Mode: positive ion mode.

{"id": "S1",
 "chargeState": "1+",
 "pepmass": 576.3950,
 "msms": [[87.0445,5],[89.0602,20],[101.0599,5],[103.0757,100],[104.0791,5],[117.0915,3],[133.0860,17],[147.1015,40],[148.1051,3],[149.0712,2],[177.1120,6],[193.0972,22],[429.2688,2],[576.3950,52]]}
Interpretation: C26H58NO12+; most likely C26H54O12 as [M+NH4]+. No structure assigned. Likely class: Organooxygen compounds. RT = 185 s.
Fragment ions: 87.0445 = C4H7O2+; 89.0602 = C4H9O2+; 101.0599 = C5H9O2+; 103.0757 = C5H11O2+; 147.1015 = C7H15O3+; 177.1120 = C8H17O4+; 576.3950 = C26H58NO12+ precursor
Chance of each structure for C26H54O12 [M+NH4]+: COCCOCCOCCOCCOCCOCCOCCOCCOCCOCCOCCOC(C)C 0.47; CCCOCCOCCOCCOCCOCCOCCOCCOCCOCCOCCOCCOC 0.10; CCOCCOCCOCCOCCOCCOCCOCCOCCOCCOCCOCCOCC 0.03; other 0.40

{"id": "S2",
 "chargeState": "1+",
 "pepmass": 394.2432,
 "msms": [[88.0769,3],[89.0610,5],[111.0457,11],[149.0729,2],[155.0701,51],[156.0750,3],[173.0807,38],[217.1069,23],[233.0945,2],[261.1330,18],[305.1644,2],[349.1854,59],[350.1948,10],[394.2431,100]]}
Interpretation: Best ion formula, uncertain: C18H36NO8+. A better scan would help confirm this. RT = 187 s.
Fragment ions: 88.0769 = C4H10NO+; 89.0610 = C4H9O2+; 111.0457 = C6H7O2+; 173.0807 = C8H13O4+; 217.1069 = C10H17O5+; 261.1330 = C12H21O6+; 349.1854 = C16H29O8+ loss of C2H7N; 394.2431 = C18H36NO8+ precursor

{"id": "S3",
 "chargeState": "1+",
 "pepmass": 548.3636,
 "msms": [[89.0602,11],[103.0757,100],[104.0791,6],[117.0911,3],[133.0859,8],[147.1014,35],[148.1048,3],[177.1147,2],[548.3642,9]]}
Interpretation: [M+NH4]+ of C24H50O12; best candidate, uncertain: COCCOCCOCCOCCOCCOCCOCCOCCOCCOCCOCCOC. Likely class: Organooxygen compounds. RT = 188 s.
Fragment ions: 89.0602 = C4H9O2+; 103.0757 = C5H11O2+; 147.1014 = C7H15O3+; 548.3642 = C24H54NO12+ precursor
Chance of each structure for C24H50O12 [M+NH4]+: COCCOCCOCCOCCOCCOCCOCCOCCOCCOCCOCCOC 0.56; other 0.44

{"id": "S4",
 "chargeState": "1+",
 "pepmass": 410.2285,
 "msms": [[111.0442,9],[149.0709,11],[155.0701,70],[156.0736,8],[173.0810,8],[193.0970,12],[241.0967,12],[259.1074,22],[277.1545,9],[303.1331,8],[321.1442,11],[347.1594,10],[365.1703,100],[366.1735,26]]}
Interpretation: Best ion formula, uncertain: C20H32N3O6+. RT = 189 s.
Fragment ions: 111.0442 = C6H7O2+; 149.0709 = C8H9N2O+; 173.0810 = C8H13O4+; 193.0970 = C10H13N2O2+; 277.1545 = C15H21N2O3+; 321.1442 = C16H21N2O5+ loss of C4H11NO; 347.1594 = C18H23N2O5+ loss of C2H9NO; 365.1703 = C18H25N2O6+ loss of C2H7N

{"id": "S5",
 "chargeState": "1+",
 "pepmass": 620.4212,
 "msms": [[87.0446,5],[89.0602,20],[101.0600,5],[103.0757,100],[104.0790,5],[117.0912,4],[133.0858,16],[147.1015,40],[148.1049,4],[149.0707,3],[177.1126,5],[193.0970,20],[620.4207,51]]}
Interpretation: C28H62NO13+; most likely C28H58O13 as [M+NH4]+. No structure assigned. Likely class: Organooxygen compounds. RT = 189 s.
Fragment ions: 87.0446 = C4H7O2+; 89.0602 = C4H9O2+; 101.0600 = C5H9O2+; 103.0757 = C5H11O2+; 117.0912 = C6H13O2+; 147.1015 = C7H15O3+; 177.1126 = C8H17O4+; 620.4207 = C28H62NO13+ precursor
Chance of each structure for C28H58O13 [M+NH4]+: COCCOCCOCCOCCOCCOCCOCCOCCOCCOCCOCCOCCOC(C)C 0.30; CCCOCCOCCOCCOCCOCCOCCOCCOCCOCCOCCOCCOCCOC 0.13; CCOCCOCCOCCOCCOCCOCCOCCOCCOCCOCCOCCOCCOCC 0.05; other 0.52

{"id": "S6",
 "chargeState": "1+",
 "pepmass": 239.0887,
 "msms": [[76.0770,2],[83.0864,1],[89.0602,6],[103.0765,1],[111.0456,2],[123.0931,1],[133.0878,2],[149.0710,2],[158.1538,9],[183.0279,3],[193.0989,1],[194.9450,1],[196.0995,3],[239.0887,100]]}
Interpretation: Composition C10H16NaO5+; not identified further. This ion alone may not settle the call. RT = 189 s

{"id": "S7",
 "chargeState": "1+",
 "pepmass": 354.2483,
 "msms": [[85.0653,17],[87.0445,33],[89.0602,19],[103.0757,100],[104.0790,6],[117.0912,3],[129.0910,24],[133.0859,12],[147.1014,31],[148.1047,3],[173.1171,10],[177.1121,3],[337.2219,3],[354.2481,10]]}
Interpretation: C16H36NO7+; most likely C16H32O7 as [M+NH4]+. No structure assigned. Likely class: Organooxygen compounds. RT = 189 s.
Fragment ions: 85.0653 = C5H9O+; 87.0445 = C4H7O2+; 89.0602 = C4H9O2+; 103.0757 = C5H11O2+; 129.0910 = C7H13O2+; 147.1014 = C7H15O3+; 173.1171 = C9H17O3+; 354.2481 = C16H36NO7+ precursor

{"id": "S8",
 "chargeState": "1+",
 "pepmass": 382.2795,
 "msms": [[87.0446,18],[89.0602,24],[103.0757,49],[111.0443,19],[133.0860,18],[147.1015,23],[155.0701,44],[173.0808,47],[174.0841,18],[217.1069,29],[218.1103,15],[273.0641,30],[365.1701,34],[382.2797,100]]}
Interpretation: Low-mass fragments fit 89.0602 C4H9O2+, 87.0446 C4H7O2+. Formula candidates: C18H40NO7+ 0.10. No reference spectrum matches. RT = 190 s

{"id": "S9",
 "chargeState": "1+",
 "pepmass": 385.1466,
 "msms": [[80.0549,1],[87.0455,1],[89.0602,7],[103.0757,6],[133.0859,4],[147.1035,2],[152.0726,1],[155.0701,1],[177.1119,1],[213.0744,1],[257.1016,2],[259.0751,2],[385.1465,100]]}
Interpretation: C16H26NaO9+; most likely C16H26O9 as [M+Na]+. No structure assigned. This ion alone may not settle the call. RT = 190 s.
Fragment ions: 87.0455 = C4H7O2+; 89.0602 = C4H9O2+; 103.0757 = C5H11O2+; 147.1035 = C7H15O3+; 177.1119 = C8H17O4+; 385.1465 = C16H26NaO9+ precursor

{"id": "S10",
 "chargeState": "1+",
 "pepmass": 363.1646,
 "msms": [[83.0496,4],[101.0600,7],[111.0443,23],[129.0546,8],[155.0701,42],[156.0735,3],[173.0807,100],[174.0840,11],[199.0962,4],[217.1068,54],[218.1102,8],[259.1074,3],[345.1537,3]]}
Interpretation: [M+H]+ of C16H26O9; best candidate, uncertain: O=C(O)CCCCC(=O)OCCOCCOC(=O)CCCCC(=O)O. Likely class: Carboxylic acids and derivatives. RT = 190 s.
Fragment ions: 83.0496 = C5H7O+; 101.0600 = C5H9O2+; 111.0443 = C6H7O2+; 129.0546 = C6H9O3+; 173.0807 = C8H13O4+; 217.1068 = C10H17O5+
Chance of each structure for C16H26O9 [M+H]+: O=C(O)CCCCC(=O)OCCOCCOC(=O)CCCCC(=O)O 0.57; other 0.43

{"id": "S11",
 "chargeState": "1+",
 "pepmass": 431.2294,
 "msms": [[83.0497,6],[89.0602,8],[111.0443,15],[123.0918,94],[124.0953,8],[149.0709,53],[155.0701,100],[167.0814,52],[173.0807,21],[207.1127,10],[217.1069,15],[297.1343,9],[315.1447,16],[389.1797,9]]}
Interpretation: Low-mass fragments fit 89.0602 C4H9O2+. Formula candidates: C22H31N4O5+ 0.10. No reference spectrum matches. RT = 191 s

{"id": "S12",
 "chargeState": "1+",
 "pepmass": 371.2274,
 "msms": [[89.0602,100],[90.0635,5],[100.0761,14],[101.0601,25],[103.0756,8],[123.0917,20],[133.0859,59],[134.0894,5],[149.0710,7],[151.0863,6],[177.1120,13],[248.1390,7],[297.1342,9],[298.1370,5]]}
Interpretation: [M+H]+ of C16H34O9; best candidate, uncertain: Octaethylene glycol, OCCOCCOCCOCCOCCOCCOCCOCCO. RT = 191 s.
Fragment ions: 89.0602 = C4H9O2+; 101.0601 = C5H9O2+; 103.0756 = C5H11O2+; 177.1120 = C8H17O4+
Chance of each structure for C16H34O9 [M+H]+: Octaethylene glycol, OCCOCCOCCOCCOCCOCCOCCOCCO 0.54; other 0.46

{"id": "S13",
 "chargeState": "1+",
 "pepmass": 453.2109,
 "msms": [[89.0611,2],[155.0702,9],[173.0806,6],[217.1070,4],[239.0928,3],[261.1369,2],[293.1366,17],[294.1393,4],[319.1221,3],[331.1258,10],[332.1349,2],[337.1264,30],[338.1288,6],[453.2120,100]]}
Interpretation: Low-mass fragments fit 89.0611 C4H9O2+. Formula: undetermined. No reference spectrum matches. RT = 191 s

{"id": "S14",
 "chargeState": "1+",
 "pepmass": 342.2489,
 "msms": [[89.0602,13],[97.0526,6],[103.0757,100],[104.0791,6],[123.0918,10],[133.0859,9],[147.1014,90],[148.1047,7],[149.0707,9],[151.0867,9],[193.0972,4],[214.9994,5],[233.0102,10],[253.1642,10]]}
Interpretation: Best ion formula, uncertain: C15H36NO7+. RT = 192 s.
Fragment ions: 89.0602 = C4H9O2+; 103.0757 = C5H11O2+; 147.1014 = C7H15O3+; 253.1642 = C11H25O6+ loss of C4H11NO

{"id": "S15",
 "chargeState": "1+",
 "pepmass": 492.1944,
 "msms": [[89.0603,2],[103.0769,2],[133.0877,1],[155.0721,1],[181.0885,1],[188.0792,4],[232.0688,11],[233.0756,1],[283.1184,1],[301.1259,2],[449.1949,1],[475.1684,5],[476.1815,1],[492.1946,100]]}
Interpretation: Neutral losses: NH3 to 475.1684. Low-mass fragments fit 103.0769 C5H11O2+, 89.0603 C4H9O2+. Formula candidates: C23H30N3O9+ 0.24; C21H31N3NaO9+ 0.14. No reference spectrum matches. RT = 192 s

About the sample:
Organism or sample type: Homo sapiens
Mass spectrometer: Q Exactive
Preparation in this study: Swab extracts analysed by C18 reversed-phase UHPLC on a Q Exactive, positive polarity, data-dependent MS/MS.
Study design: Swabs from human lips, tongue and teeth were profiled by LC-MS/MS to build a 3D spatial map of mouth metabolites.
Material: mouth swab
Method: C18 RP-UHPLC, Q Exactive, positive mode
Dataset: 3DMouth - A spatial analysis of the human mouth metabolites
